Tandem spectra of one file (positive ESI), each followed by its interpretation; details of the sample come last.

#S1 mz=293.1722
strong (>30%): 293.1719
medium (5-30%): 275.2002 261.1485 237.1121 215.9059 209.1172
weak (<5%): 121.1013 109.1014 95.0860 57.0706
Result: Tentative composition C15H26NaO4+. This spectrum alone may not be enough to confirm it. Confidence 0.66. Eluted at 575 s.
Annotated peaks: m/z 57.0706 C4H9+; m/z 95.0860 C7H11+; m/z 109.1014 C8H13+; m/z 121.1013 C9H13+; m/z 209.1172 C12H17O3+; m/z 293.1719 precursor

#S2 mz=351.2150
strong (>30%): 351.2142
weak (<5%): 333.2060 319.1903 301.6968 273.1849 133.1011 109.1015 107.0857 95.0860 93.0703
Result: Tentative composition C18H32NaO5+. This ion alone may not settle the call. Confidence 0.62. Eluted at 585 s.
Annotated peaks: m/z 93.0703 C7H9+; m/z 95.0860 C7H11+; m/z 107.0857 C8H11+; m/z 109.1015 C8H13+; m/z 133.1011 C10H13+; m/z 273.1849 C18H25O2+; m/z 351.2142 precursor

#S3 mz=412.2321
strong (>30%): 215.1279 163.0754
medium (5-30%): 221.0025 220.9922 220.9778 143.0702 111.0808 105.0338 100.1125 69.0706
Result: Ion C21H34NO7+, likely [M+NH4]+ of C21H30O7; structure open. This scan alone may not settle the call. Confidence 0.75. Eluted at 587 s.
Annotated peaks: m/z 69.0706 C5H9+; m/z 105.0338 C7H5O+; m/z 111.0808 C7H11O+; m/z 143.0702 C7H11O3+; m/z 163.0754 C10H11O2+; m/z 215.1279 C11H19O4+

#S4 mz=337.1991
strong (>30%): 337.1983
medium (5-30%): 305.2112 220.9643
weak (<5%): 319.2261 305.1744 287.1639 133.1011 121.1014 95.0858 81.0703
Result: Tentative composition C17H30NaO5+. This ion alone may not settle the call. Confidence 0.52. Eluted at 588 s.
Annotated peaks: m/z 81.0703 C6H9+; m/z 95.0858 C7H11+; m/z 121.1014 C9H13+; m/z 133.1011 C10H13+; m/z 337.1983 precursor

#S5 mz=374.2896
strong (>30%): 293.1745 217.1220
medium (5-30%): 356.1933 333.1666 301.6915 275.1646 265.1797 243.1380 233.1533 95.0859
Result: Ion formula C20H40NO5+; adduct and structure open. This scan alone may not settle the call. Some main peaks are unassigned, so the spectrum may be mixed. Eluted at 590 s.

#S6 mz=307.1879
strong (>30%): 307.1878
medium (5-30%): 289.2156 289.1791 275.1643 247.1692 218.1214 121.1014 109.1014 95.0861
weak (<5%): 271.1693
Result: Ion C16H28NaO4+, likely [M+Na]+ of C16H28O4; structure open. This scan alone may not settle the call. Confidence 0.82. Eluted at 591 s.
Annotated peaks: m/z 95.0861 C7H11+; m/z 109.1014 C8H13+; m/z 121.1014 C9H13+; m/z 247.1692 C16H23O2+; m/z 307.1878 precursor

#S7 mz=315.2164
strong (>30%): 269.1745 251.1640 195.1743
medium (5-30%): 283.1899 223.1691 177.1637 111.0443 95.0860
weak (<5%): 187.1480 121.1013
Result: Ion C17H31O5+, likely [M+H]+ of C17H30O5; structure open. Confidence 0.87. Eluted at 592 s.
Annotated peaks: m/z 95.0860 C7H11+; m/z 111.0443 C6H7O2+; m/z 121.1013 C9H13+; m/z 177.1637 C13H21+; m/z 187.1480 C14H19+; m/z 195.1743 C13H23O+; m/z 223.1691 C14H23O2+; m/z 251.1640 C15H23O3+; m/z 269.1745 C15H25O4+

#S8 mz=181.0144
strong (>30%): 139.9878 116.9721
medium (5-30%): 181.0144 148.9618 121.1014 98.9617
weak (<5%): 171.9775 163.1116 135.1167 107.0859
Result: Likely inorganic or metal-containing ion. Confidence 0.80. Eluted at 594 s.

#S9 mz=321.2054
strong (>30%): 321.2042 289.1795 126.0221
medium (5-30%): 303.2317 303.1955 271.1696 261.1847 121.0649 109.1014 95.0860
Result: Precursor loses H2O to 303.1955, CH4O to 289.1795, C2H4O2 to 261.1847. By mass alone: 121.0649 C8H9O+, 109.1014 C8H13+, 95.0860 C7H11+. Eluted at 595 s.

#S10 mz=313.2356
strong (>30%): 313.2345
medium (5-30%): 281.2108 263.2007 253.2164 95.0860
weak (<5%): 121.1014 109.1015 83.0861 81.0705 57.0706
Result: Precursor loses CH4O to 281.2108, C2H4O2 to 253.2164. By mass alone: 109.1015 C8H13+, 95.0860 C7H11+, 83.0861 C6H11+, 81.0705 C6H9+. Eluted at 596 s.

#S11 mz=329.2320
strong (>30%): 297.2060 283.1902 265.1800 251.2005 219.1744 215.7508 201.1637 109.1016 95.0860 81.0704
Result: Ion C18H33O5+, likely [M+H]+ of C18H32O5; structure open. Confidence 0.85. Eluted at 597 s.
Annotated peaks: m/z 81.0704 C6H9+; m/z 95.0860 C7H11+; m/z 109.1016 C8H13+; m/z 201.1637 C15H21+; m/z 219.1744 C15H23O+; m/z 251.2005 C16H27O2+; m/z 265.1800 C16H25O3+; m/z 283.1902 C16H27O4+; m/z 297.2060 C17H29O4+

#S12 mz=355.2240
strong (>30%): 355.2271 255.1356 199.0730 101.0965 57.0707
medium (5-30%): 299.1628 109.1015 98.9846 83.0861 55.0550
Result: Tentative composition C16H36O6P+. This spectrum alone may not be enough to confirm it. Confidence 0.68. Eluted at 599 s.
Annotated peaks: m/z 55.0550 C4H7+; m/z 57.0707 C4H9+; m/z 83.0861 C6H11+; m/z 98.9846 H4O4P+; m/z 101.0965 C6H13O+; m/z 109.1015 C8H13+; m/z 199.0730 C6H16O5P+; m/z 255.1356 C10H24O5P+; m/z 299.1628 C12H28O6P+; m/z 355.2271 precursor
Candidates for C16H35O6P [M+H]+, with the chance of each: CCCCOCCOP(=O)(OCCCC)OCCOCCCC (in silico) 10%; other 90%

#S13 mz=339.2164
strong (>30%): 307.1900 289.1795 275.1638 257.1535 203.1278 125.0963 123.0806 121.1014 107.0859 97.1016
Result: Ion C19H31O5+, likely [M+H]+ of C19H30O5; structure open. Confidence 0.85. Eluted at 600 s.
Annotated peaks: m/z 97.1016 C7H13+; m/z 107.0859 C8H11+; m/z 121.1014 C9H13+; m/z 123.0806 C8H11O+; m/z 125.0963 C8H13O+; m/z 203.1278 C10H19O4+; m/z 257.1535 C17H21O2+; m/z 275.1638 C17H23O3+; m/z 289.1795 C18H25O3+

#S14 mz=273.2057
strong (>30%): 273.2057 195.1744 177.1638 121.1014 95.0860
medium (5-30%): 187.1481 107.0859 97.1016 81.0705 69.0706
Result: [M+H]+ of C15H28O4; a weak lead is 14-methoxy-14-oxotetradecanoic acid, COC(=O)CCCCCCCCCCCCC(=O)O or something close to it. Class: Fatty Acyls. Confidence 0.52. Eluted at 600 s.
Annotated peaks: m/z 69.0706 C5H9+; m/z 81.0705 C6H9+; m/z 95.0860 C7H11+; m/z 97.1016 C7H13+; m/z 107.0859 C8H11+; m/z 121.1014 C9H13+; m/z 177.1638 C13H21+; m/z 187.1481 C14H19+; m/z 195.1744 C13H23O+; m/z 273.2057 precursor
Candidates for C15H28O4 [M+H]+, with the chance of each: 14-methoxy-14-oxotetradecanoic acid, COC(=O)CCCCCCCCCCCCC(=O)O 43%; Pentadecanedioic acid, O=C(O)CCCCCCCCCCCCCC(=O)O 6%; other 51%

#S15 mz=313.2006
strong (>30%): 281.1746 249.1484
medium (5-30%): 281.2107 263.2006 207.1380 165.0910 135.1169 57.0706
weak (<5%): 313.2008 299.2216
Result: Ion C17H29O5+, likely [M+H]+ of C17H28O5; structure open. Confidence 0.87. Eluted at 603 s.
Annotated peaks: m/z 57.0706 C4H9+; m/z 135.1169 C10H15+; m/z 165.0910 C10H13O2+; m/z 207.1380 C13H19O2+; m/z 249.1484 C15H21O3+; m/z 281.1746 C16H25O4+; m/z 313.2008 precursor

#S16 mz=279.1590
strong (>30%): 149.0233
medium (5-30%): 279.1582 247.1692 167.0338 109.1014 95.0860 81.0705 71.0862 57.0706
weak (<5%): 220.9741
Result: Ion C16H23O4+, likely [M+H]+ of C16H22O4; structure open. Class: Benzene and substituted derivatives. Confidence 1.00. Eluted at 604 s.
Annotated peaks: m/z 57.0706 C4H9+; m/z 71.0862 C5H11+; m/z 81.0705 C6H9+; m/z 95.0860 C7H11+; m/z 109.1014 C8H13+; m/z 149.0233 C8H5O3+; m/z 167.0338 C8H7O4+; m/z 279.1582 precursor
Candidates for C16H22O4 [M+H]+, with the chance of each: MEHP, CCCCC(CC)COC(=O)c1ccccc1C(=O)O 16%; Dibutyl phthalate, CCCCOC(=O)c1ccccc1C(=O)OCCCC 9%; Octyl hydrogen phthalate, CCCCCCCCOC(=O)c1ccccc1C(=O)O 8%; 2-octan-2-yloxycarbonylbenzoic acid, CCCCCCC(C)OC(=O)c1ccccc1C(=O)O 4%; other 63%

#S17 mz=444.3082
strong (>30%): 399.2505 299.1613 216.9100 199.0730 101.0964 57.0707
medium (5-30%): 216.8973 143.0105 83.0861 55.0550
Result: Ion C20H47NO7P+, likely [M+NH4]+ of C20H43O7P; structure open. Confidence 0.86. Eluted at 604 s.
Annotated peaks: m/z 55.0550 C4H7+; m/z 57.0707 C4H9+; m/z 83.0861 C6H11+; m/z 101.0964 C6H13O+; m/z 143.0105 C2H8O5P+; m/z 199.0730 C6H16O5P+; m/z 399.2505 C18H40O7P+

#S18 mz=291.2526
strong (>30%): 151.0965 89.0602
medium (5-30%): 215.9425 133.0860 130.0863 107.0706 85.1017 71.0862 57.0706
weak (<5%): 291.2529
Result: [M+H]+ of C16H34O4; a weak lead is 2-[2-(2-decoxyethoxy)ethoxy]ethanol, CCCCCCCCCCOCCOCCOCCO or something close to it. Class: Organooxygen compounds. Confidence 0.53. Eluted at 604 s.
Annotated peaks: m/z 57.0706 C4H9+; m/z 71.0862 C5H11+; m/z 85.1017 C6H13+; m/z 107.0706 C4H11O3+; m/z 151.0965 C6H15O4+; m/z 291.2529 precursor
Candidates for C16H34O4 [M+H]+, with the chance of each: 2-[2-(2-decoxyethoxy)ethoxy]ethanol, CCCCCCCCCCOCCOCCOCCO 53%; 2-[2-(2-decan-2-yloxyethoxy)ethoxy]ethanol, CCCCCCCCC(C)OCCOCCOCCO 4%; other 43%

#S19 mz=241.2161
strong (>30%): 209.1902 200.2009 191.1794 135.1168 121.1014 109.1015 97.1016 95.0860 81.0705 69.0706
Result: Ion C15H29O2+, likely [M+H]+ of C15H28O2; structure open. Class: Fatty Acyls. Confidence 0.76. Eluted at 606 s.
Annotated peaks: m/z 69.0706 C5H9+; m/z 81.0705 C6H9+; m/z 95.0860 C7H11+; m/z 97.1016 C7H13+; m/z 109.1015 C8H13+; m/z 121.1014 C9H13+; m/z 191.1794 C14H23+; m/z 209.1902 C14H25O+

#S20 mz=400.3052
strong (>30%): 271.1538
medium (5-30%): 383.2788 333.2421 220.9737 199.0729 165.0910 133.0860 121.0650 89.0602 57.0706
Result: [M+NH4]+ of C22H38O5, probably Triton X-45(n=4), CC(C)(C)CC(C)(C)c1ccc(OCCOCCOCCOCCO)cc1. Class: Benzene and substituted derivatives. Confidence 0.75. Eluted at 609 s.
Annotated peaks: m/z 57.0706 C4H9+; m/z 121.0650 C8H9O+; m/z 165.0910 C10H13O2+; m/z 271.1538 C14H23O5+; m/z 333.2421 C21H33O3+; m/z 383.2788 C22H39O5+
Candidates for C22H38O5 [M+NH4]+, with the chance of each: Triton X-45(n=4), CC(C)(C)CC(C)(C)c1ccc(OCCOCCOCCOCCO)cc1 75%; other 25%

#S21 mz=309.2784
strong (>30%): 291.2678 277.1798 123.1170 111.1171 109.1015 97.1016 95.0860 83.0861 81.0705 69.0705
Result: Ion formula C20H37O2+; adduct and structure open. Confidence 1.00. Eluted at 614 s.
Annotated peaks: m/z 69.0705 C5H9+; m/z 81.0705 C6H9+; m/z 83.0861 C6H11+; m/z 95.0860 C7H11+; m/z 97.1016 C7H13+; m/z 109.1015 C8H13+; m/z 111.1171 C8H15+; m/z 123.1170 C9H15+

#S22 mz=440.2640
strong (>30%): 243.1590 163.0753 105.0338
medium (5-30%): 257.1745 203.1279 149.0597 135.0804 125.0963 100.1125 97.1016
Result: Ion C23H38NO7+, likely [M+NH4]+ of C23H34O7; structure open. Confidence 0.89. Eluted at 618 s.
Annotated peaks: m/z 97.1016 C7H13+; m/z 105.0338 C7H5O+; m/z 125.0963 C8H13O+; m/z 135.0804 C9H11O+; m/z 149.0597 C9H9O2+; m/z 163.0753 C10H11O2+; m/z 203.1279 C10H19O4+; m/z 243.1590 C13H23O4+; m/z 257.1745 C14H25O4+

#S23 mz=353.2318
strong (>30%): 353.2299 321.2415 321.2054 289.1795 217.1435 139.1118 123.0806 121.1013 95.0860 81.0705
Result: Precursor loses CH4O to 321.2054. Tentative formulas, best first: C20H33O5+ 0.72. Under C20H33O5+: fragment formulas: 289.1795 C18H25O3+, 217.1435 C11H21O4+, 139.1118 C9H15O+, 123.0806 C8H11O+, 121.1013 C9H13+, 95.0860 C7H11+, 81.0705 C6H9+. Eluted at 618 s.

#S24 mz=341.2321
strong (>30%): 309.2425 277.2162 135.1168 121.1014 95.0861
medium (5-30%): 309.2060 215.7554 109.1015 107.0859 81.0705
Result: Tentative composition C19H33O5+. Confidence 0.84. Eluted at 619 s.
Annotated peaks: m/z 81.0705 C6H9+; m/z 95.0861 C7H11+; m/z 107.0859 C8H11+; m/z 109.1015 C8H13+; m/z 121.1014 C9H13+; m/z 135.1168 C10H15+; m/z 277.2162 C18H29O2+; m/z 309.2060 C18H29O4+

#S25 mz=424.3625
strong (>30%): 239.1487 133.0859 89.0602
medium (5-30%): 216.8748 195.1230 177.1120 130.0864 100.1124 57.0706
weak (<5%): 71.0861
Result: Likely Laureth-5, CCCCCCCCCCCCOCCOCCOCCOCCOCCO or a close isomer (C22H46O6, [M+NH4]+). Class: Organooxygen compounds. Confidence 0.76. Eluted at 625 s.
Annotated peaks: m/z 57.0706 C4H9+; m/z 71.0861 C5H11+; m/z 195.1230 C8H19O5+; m/z 239.1487 C10H23O6+
Candidates for C22H46O6 [M+NH4]+, with the chance of each: Laureth-5, CCCCCCCCCCCCOCCOCCOCCOCCOCCO 47%; CCCCCCCCCCC(C)OCCOCCOCCOCCOCCO 17%; CCCCCCCCCC(CC)OCCOCCOCCOCCOCCO 9%; CCCCCCCC(CCCC)OCCOCCOCCOCCOCCO 4%; other 23%

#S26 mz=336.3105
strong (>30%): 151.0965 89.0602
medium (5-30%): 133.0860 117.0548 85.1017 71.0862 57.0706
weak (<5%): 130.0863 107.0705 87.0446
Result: [M+NH4]+ of C18H38O4; a weak lead is Triethylene Glycol Monododecyl Ether, CCCCCCCCCCCCOCCOCCOCCO or something close to it. Class: Organooxygen compounds. Confidence 0.69. Eluted at 627 s.
Annotated peaks: m/z 57.0706 C4H9+; m/z 71.0862 C5H11+; m/z 85.1017 C6H13+; m/z 87.0446 C4H7O2+; m/z 107.0705 C4H11O3+; m/z 117.0548 C5H9O3+; m/z 151.0965 C6H15O4+
Candidates for C18H38O4 [M+NH4]+, with the chance of each: Triethylene Glycol Monododecyl Ether, CCCCCCCCCCCCOCCOCCOCCO 69%; 2-[2-[2-(10-methylundecoxy)ethoxy]ethoxy]ethanol, CC(C)CCCCCCCCCOCCOCCOCCO 6%; 2-[2-[2-(3-methylundecoxy)ethoxy]ethoxy]ethanol, CCCCCCCCC(C)CCOCCOCCOCCO 5%; 2-[2-[2-(9-methylundecoxy)ethoxy]ethoxy]ethanol, CCC(C)CCCCCCCCOCCOCCOCCO 4%; 2-[2-[2-(5-methylundecoxy)ethoxy]ethoxy]ethanol, CCCCCCC(C)CCCCOCCOCCOCCO 3%; other 13%

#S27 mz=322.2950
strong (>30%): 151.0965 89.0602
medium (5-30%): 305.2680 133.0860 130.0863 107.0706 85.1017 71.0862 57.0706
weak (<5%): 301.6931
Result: Likely 2-[2-(2-undecoxyethoxy)ethoxy]ethanol, CCCCCCCCCCCOCCOCCOCCO or a close isomer (C17H36O4, [M+NH4]+). Class: Organooxygen compounds. Confidence 0.72. Eluted at 627 s.
Annotated peaks: m/z 57.0706 C4H9+; m/z 71.0862 C5H11+; m/z 85.1017 C6H13+; m/z 107.0706 C4H11O3+; m/z 151.0965 C6H15O4+
Candidates for C17H36O4 [M+NH4]+, with the chance of each: 2-[2-(2-undecoxyethoxy)ethoxy]ethanol, CCCCCCCCCCCOCCOCCOCCO 72%; other 28%

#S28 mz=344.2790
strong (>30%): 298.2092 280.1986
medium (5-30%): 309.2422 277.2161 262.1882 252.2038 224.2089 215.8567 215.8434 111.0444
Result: Ion C19H38NO4+, likely [M+NH4]+ of C19H34O4; structure open. Some main peaks are unassigned, so the spectrum may be mixed. Eluted at 629 s.

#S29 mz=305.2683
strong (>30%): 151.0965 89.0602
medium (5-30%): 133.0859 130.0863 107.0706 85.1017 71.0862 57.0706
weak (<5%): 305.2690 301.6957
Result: Likely 2-[2-(2-undecoxyethoxy)ethoxy]ethanol, CCCCCCCCCCCOCCOCCOCCO or a close isomer (C17H36O4, [M+H]+). Class: Organooxygen compounds. Confidence 0.71. Eluted at 631 s.
Annotated peaks: m/z 57.0706 C4H9+; m/z 71.0862 C5H11+; m/z 85.1017 C6H13+; m/z 107.0706 C4H11O3+; m/z 151.0965 C6H15O4+; m/z 305.2690 precursor
Candidates for C17H36O4 [M+H]+, with the chance of each: 2-[2-(2-undecoxyethoxy)ethoxy]ethanol, CCCCCCCCCCCOCCOCCOCCO 71%; 2-[2-[2-(2-methyldecoxy)ethoxy]ethoxy]ethanol, CCCCCCCCC(C)COCCOCCOCCO 4%; other 25%

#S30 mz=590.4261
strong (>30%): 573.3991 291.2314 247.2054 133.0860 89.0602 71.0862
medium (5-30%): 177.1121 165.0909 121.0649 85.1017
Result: [M+NH4]+ of C31H56O9; a weak lead is CCCCCCCCCc1ccc(OCCOCCOCCOCCOCCOCCOCCOCCO)cc1 or something close to it. Class: Phenol ethers. Confidence 0.52. Eluted at 631 s.
Annotated peaks: m/z 71.0862 C5H11+; m/z 85.1017 C6H13+; m/z 121.0649 C8H9O+; m/z 165.0909 C10H13O2+; m/z 247.2054 C17H27O+; m/z 573.3991 C31H57O9+
Candidates for C31H56O9 [M+NH4]+, with the chance of each: CCCCCCCCCc1ccc(OCCOCCOCCOCCOCCOCCOCCOCCO)cc1 30%; CCCCCCC(C)(C)c1ccc(OCCOCCOCCOCCOCCOCCOCCOCCO)cc1 20%; other 50%

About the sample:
Source given for the study: Synechococcus and Environmental
MS platform: Q-Exactive HF
Preparation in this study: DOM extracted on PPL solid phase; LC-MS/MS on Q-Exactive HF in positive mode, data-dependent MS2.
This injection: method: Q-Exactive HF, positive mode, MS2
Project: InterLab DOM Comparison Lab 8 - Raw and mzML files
Keywords: InterLab DOM Samples
